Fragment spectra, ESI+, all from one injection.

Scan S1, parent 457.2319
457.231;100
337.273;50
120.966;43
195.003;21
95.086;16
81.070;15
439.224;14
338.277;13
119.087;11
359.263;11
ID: The ion is C21H39NaO7P+. This scan alone may not settle the call. Elutes at 5.2 min.

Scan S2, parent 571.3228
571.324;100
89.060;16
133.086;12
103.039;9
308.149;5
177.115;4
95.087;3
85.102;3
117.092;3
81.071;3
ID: By mass alone: 133.086 C6H13O3+, 103.039 C4H7O3+, 89.060 C4H9O2+. Possible markers: 133.086 (polyethylene glycol unit), 89.060 (polyethylene glycol unit). Elutes at 5.5 min.

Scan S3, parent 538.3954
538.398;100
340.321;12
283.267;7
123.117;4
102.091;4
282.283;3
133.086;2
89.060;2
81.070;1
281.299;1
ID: By mass alone: 133.086 C6H13O3+, 123.117 C9H15+, 102.091 C5H12NO+, 89.060 C4H9O2+, 81.070 C6H9+. Elutes at 5.5 min.

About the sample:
Species: Zea mays with Bacillus subtilis
Mass spectrometer: Q-Exactive
Study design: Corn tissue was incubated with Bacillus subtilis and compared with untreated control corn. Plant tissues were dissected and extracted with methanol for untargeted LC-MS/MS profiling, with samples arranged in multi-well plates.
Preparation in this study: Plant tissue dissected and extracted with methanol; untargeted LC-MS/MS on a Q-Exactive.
Extract: methanol
Material: corn plant tissue
Treatment: Bacillus subtilis inoculation
Project: Corn-Bacillus Interaction V
